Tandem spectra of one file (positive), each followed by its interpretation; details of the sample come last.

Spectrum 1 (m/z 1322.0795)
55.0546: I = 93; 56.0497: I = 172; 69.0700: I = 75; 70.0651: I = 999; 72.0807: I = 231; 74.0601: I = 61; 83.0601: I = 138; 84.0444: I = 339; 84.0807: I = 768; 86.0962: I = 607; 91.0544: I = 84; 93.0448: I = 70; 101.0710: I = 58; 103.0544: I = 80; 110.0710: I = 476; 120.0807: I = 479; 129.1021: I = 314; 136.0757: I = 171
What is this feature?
Small ions: 136.0757 C8H10NO+, 129.1021 C6H13N2O+, 110.0710 C5H8N3+, 103.0544 C8H7+, 101.0710 C4H9N2O+, 93.0448 C5H5N2+, 91.0544 C7H7+, 86.0962 C5H12N+, 84.0807 C5H10N+, 84.0444 C4H6NO+, 83.0601 C4H7N2+, 74.0601 C3H8NO+, 72.0807 C4H10N+, 70.0651 C4H8N+, 69.0700 C5H9+, 56.0497 C3H6N+, 55.0546 C4H7+. Retention time: 335 s.

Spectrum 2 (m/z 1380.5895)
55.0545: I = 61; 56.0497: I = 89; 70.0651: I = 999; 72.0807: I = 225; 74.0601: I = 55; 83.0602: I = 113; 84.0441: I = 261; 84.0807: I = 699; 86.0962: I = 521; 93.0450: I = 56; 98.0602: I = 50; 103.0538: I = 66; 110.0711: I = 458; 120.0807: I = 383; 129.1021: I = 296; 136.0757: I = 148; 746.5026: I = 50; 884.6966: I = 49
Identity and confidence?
Small ions: 136.0757 C8H10NO+, 129.1021 C6H13N2O+, 110.0711 C5H8N3+, 103.0538 C8H7+, 98.0602 C5H8NO+, 93.0450 C5H5N2+, 86.0962 C5H12N+, 84.0807 C5H10N+, 84.0441 C4H6NO+, 83.0602 C4H7N2+, 74.0601 C3H8NO+, 72.0807 C4H10N+, 70.0651 C4H8N+, 56.0497 C3H6N+, 55.0545 C4H7+. Retention time: 342 s.

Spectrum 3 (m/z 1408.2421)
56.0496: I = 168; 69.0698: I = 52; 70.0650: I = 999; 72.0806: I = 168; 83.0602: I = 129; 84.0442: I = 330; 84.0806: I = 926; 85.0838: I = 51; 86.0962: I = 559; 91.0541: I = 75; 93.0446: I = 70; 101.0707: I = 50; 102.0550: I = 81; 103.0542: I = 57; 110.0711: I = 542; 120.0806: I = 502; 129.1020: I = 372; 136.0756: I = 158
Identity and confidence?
Small ions: 136.0756 C8H10NO+, 129.1020 C6H13N2O+, 110.0711 C5H8N3+, 103.0542 C8H7+, 102.0550 C4H8NO2+, 93.0446 C5H5N2+, 91.0541 C7H7+, 86.0962 C5H12N+, 84.0806 C5H10N+, 84.0442 C4H6NO+, 83.0602 C4H7N2+, 72.0806 C4H10N+, 70.0650 C4H8N+, 69.0698 C5H9+, 56.0496 C3H6N+. Retention time: 343 s.

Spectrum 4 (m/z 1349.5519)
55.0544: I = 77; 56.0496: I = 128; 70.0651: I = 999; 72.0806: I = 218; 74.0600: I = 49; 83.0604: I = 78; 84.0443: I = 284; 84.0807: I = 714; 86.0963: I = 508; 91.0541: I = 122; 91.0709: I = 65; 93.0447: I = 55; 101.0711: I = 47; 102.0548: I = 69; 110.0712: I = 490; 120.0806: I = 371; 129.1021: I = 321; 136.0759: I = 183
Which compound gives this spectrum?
Small ions: 136.0759 C8H10NO+, 129.1021 C6H13N2O+, 110.0712 C5H8N3+, 102.0548 C4H8NO2+, 93.0447 C5H5N2+, 91.0541 C7H7+, 86.0963 C5H12N+, 84.0807 C5H10N+, 84.0443 C4H6NO+, 83.0604 C4H7N2+, 72.0806 C4H10N+, 70.0651 C4H8N+, 56.0496 C3H6N+, 55.0544 C4H7+. Retention time: 345 s.

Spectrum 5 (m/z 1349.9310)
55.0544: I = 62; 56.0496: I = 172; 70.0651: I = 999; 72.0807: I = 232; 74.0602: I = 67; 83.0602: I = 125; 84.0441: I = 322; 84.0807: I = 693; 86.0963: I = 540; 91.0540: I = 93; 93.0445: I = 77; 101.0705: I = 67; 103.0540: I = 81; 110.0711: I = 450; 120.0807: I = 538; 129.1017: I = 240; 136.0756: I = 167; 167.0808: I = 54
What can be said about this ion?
Small ions: 136.0756 C8H10NO+, 110.0711 C5H8N3+, 103.0540 C8H7+, 101.0705 C4H9N2O+, 93.0445 C5H5N2+, 91.0540 C7H7+, 86.0963 C5H12N+, 84.0807 C5H10N+, 84.0441 C4H6NO+, 83.0602 C4H7N2+, 74.0602 C3H8NO+, 72.0807 C4H10N+, 70.0651 C4H8N+, 56.0496 C3H6N+, 55.0544 C4H7+. Retention time: 345 s.

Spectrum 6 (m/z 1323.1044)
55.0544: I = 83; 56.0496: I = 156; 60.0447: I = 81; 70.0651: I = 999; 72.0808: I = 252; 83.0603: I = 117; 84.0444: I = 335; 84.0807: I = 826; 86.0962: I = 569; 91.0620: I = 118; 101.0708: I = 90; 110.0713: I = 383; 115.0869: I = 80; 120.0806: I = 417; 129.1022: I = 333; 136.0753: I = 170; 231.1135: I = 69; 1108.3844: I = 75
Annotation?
Small ions: 136.0753 C8H10NO+, 129.1022 C6H13N2O+, 115.0869 C5H11N2O+, 110.0713 C5H8N3+, 101.0708 C4H9N2O+, 86.0962 C5H12N+, 84.0807 C5H10N+, 84.0444 C4H6NO+, 83.0603 C4H7N2+, 72.0808 C4H10N+, 70.0651 C4H8N+, 60.0447 C2H6NO+, 56.0496 C3H6N+, 55.0544 C4H7+. Retention time: 348 s.

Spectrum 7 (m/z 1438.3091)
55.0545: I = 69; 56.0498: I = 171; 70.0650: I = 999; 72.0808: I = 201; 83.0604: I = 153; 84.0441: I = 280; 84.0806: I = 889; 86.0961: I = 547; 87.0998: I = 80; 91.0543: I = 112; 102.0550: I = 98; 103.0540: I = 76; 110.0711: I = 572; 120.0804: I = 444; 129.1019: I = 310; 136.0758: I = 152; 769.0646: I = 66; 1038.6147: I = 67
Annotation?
Small ions: 136.0758 C8H10NO+, 129.1019 C6H13N2O+, 110.0711 C5H8N3+, 103.0540 C8H7+, 102.0550 C4H8NO2+, 91.0543 C7H7+, 86.0961 C5H12N+, 84.0806 C5H10N+, 84.0441 C4H6NO+, 83.0604 C4H7N2+, 72.0808 C4H10N+, 70.0650 C4H8N+, 56.0498 C3H6N+, 55.0545 C4H7+. Retention time: 352 s.

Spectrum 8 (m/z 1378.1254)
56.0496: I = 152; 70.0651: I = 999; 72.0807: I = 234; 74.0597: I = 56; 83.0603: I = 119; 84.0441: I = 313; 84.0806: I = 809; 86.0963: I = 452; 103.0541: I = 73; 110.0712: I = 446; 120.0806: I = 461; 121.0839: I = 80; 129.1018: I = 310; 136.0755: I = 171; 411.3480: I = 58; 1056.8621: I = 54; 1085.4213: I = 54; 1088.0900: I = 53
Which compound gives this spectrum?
Small ions: 136.0755 C8H10NO+, 129.1018 C6H13N2O+, 110.0712 C5H8N3+, 103.0541 C8H7+, 86.0963 C5H12N+, 84.0806 C5H10N+, 84.0441 C4H6NO+, 83.0603 C4H7N2+, 74.0597 C3H8NO+, 72.0807 C4H10N+, 70.0651 C4H8N+, 56.0496 C3H6N+. Retention time: 357 s.

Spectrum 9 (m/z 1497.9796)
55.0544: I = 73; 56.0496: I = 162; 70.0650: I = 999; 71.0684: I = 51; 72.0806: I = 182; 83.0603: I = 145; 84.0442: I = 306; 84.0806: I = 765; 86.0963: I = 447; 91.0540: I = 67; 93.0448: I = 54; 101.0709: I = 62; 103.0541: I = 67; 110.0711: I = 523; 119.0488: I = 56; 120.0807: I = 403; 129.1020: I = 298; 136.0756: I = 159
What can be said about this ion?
Small ions: 136.0756 C8H10NO+, 129.1020 C6H13N2O+, 110.0711 C5H8N3+, 103.0541 C8H7+, 101.0709 C4H9N2O+, 93.0448 C5H5N2+, 91.0540 C7H7+, 86.0963 C5H12N+, 84.0806 C5H10N+, 84.0442 C4H6NO+, 83.0603 C4H7N2+, 72.0806 C4H10N+, 70.0650 C4H8N+, 56.0496 C3H6N+, 55.0544 C4H7+. Retention time: 360 s.

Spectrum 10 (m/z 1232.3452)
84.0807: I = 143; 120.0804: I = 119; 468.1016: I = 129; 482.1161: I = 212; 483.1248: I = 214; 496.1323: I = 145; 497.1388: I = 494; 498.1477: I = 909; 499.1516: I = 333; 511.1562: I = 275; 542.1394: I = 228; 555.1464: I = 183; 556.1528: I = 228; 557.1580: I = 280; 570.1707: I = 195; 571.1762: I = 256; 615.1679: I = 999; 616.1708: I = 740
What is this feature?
Small ions: 84.0807 C5H10N+. Retention time: 369 s.

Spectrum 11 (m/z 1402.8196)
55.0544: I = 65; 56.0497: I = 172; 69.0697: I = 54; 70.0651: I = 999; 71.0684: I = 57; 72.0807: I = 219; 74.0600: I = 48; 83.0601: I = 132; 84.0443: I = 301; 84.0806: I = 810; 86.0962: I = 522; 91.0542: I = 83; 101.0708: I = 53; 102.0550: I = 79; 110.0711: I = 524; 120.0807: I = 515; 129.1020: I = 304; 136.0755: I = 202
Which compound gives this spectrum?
Small ions: 136.0755 C8H10NO+, 129.1020 C6H13N2O+, 110.0711 C5H8N3+, 102.0550 C4H8NO2+, 101.0708 C4H9N2O+, 91.0542 C7H7+, 86.0962 C5H12N+, 84.0806 C5H10N+, 84.0443 C4H6NO+, 83.0601 C4H7N2+, 72.0807 C4H10N+, 70.0651 C4H8N+, 69.0697 C5H9+, 56.0497 C3H6N+, 55.0544 C4H7+. Retention time: 381 s.

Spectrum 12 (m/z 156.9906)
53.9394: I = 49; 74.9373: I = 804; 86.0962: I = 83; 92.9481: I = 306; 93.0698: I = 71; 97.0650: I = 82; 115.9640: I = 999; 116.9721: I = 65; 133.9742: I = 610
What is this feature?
Likely inorganic or metal-containing ion. Retention time: 383 s.

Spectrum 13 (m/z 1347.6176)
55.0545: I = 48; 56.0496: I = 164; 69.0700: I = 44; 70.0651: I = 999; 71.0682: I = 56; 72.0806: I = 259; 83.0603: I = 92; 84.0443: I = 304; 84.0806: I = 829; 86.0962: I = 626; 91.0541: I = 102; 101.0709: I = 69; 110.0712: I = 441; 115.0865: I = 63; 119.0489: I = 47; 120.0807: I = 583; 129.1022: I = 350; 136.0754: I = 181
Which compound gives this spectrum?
Small ions: 136.0754 C8H10NO+, 129.1022 C6H13N2O+, 115.0865 C5H11N2O+, 110.0712 C5H8N3+, 101.0709 C4H9N2O+, 91.0541 C7H7+, 86.0962 C5H12N+, 84.0806 C5H10N+, 84.0443 C4H6NO+, 83.0603 C4H7N2+, 72.0806 C4H10N+, 70.0651 C4H8N+, 56.0496 C3H6N+. Retention time: 390 s.

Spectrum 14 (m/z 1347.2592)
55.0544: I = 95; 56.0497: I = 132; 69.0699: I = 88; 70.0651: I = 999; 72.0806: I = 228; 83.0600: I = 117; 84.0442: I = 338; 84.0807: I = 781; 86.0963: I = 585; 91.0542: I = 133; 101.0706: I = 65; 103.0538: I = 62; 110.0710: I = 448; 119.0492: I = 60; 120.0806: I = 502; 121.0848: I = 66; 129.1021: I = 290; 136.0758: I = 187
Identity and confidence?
Small ions: 136.0758 C8H10NO+, 129.1021 C6H13N2O+, 110.0710 C5H8N3+, 103.0538 C8H7+, 101.0706 C4H9N2O+, 91.0542 C7H7+, 86.0963 C5H12N+, 84.0807 C5H10N+, 84.0442 C4H6NO+, 83.0600 C4H7N2+, 72.0806 C4H10N+, 70.0651 C4H8N+, 69.0699 C5H9+, 56.0497 C3H6N+, 55.0544 C4H7+. Retention time: 394 s.

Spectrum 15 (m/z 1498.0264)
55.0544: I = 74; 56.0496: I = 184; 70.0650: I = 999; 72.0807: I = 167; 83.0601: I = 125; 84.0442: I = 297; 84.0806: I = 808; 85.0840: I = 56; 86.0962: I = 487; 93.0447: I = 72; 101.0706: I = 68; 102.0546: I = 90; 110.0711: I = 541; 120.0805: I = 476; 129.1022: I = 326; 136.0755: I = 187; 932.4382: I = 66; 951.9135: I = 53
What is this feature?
Small ions: 136.0755 C8H10NO+, 129.1022 C6H13N2O+, 110.0711 C5H8N3+, 102.0546 C4H8NO2+, 101.0706 C4H9N2O+, 93.0447 C5H5N2+, 86.0962 C5H12N+, 84.0806 C5H10N+, 84.0442 C4H6NO+, 83.0601 C4H7N2+, 72.0807 C4H10N+, 70.0650 C4H8N+, 56.0496 C3H6N+, 55.0544 C4H7+. Retention time: 410 s.

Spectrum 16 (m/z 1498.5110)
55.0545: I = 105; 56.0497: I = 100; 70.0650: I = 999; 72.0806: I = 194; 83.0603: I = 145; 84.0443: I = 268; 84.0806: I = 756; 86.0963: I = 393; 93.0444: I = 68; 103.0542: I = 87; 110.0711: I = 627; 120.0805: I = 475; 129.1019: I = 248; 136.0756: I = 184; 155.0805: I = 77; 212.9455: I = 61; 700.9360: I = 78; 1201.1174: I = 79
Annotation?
Small ions: 136.0756 C8H10NO+, 129.1019 C6H13N2O+, 110.0711 C5H8N3+, 103.0542 C8H7+, 93.0444 C5H5N2+, 86.0963 C5H12N+, 84.0806 C5H10N+, 84.0443 C4H6NO+, 83.0603 C4H7N2+, 72.0806 C4H10N+, 70.0650 C4H8N+, 56.0497 C3H6N+, 55.0545 C4H7+. Retention time: 420 s.

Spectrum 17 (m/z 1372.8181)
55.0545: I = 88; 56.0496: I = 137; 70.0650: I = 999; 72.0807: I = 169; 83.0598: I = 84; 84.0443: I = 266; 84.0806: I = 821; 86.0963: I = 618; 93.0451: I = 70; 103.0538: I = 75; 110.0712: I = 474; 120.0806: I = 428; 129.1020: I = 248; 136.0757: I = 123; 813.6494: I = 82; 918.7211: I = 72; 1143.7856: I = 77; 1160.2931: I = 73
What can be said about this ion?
Small ions: 136.0757 C8H10NO+, 129.1020 C6H13N2O+, 110.0712 C5H8N3+, 103.0538 C8H7+, 93.0451 C5H5N2+, 86.0963 C5H12N+, 84.0806 C5H10N+, 84.0443 C4H6NO+, 83.0598 C4H7N2+, 72.0807 C4H10N+, 70.0650 C4H8N+, 56.0496 C3H6N+, 55.0545 C4H7+. Retention time: 423 s.

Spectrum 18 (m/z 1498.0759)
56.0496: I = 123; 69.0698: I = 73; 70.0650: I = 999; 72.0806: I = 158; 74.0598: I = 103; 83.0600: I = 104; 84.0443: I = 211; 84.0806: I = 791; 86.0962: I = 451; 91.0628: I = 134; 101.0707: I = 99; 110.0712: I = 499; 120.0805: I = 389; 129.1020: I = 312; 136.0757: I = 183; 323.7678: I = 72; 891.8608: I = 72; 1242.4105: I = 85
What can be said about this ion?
Small ions: 136.0757 C8H10NO+, 129.1020 C6H13N2O+, 110.0712 C5H8N3+, 101.0707 C4H9N2O+, 86.0962 C5H12N+, 84.0806 C5H10N+, 84.0443 C4H6NO+, 83.0600 C4H7N2+, 74.0598 C3H8NO+, 72.0806 C4H10N+, 70.0650 C4H8N+, 69.0698 C5H9+, 56.0496 C3H6N+. Retention time: 428 s.

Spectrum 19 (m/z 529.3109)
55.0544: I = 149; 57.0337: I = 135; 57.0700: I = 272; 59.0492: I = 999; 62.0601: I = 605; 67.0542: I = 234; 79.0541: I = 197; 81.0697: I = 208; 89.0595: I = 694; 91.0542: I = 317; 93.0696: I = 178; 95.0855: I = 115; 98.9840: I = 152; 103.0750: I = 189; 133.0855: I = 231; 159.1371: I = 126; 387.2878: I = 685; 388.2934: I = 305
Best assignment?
Tentative composition C27H47NO7P+. The selected precursor is its M+1 isotope peak. Retention time: 445 s.

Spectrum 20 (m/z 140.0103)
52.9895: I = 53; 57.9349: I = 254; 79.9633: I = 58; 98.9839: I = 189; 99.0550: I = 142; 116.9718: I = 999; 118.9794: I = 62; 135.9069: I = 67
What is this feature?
Likely inorganic or metal-containing ion. Retention time: 491 s.

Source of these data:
Sample origin: Mus musculus
Instrument: Q Exactive
Preparation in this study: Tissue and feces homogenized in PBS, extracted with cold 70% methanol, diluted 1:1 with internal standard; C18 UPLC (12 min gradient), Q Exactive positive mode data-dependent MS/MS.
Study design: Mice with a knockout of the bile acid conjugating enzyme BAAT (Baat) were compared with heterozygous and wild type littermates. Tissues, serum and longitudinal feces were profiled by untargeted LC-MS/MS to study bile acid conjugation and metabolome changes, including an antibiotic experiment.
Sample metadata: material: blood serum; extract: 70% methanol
Dataset: BAAT knockout mouse metabolome
Tags: Mouse, bile acid, BAAT
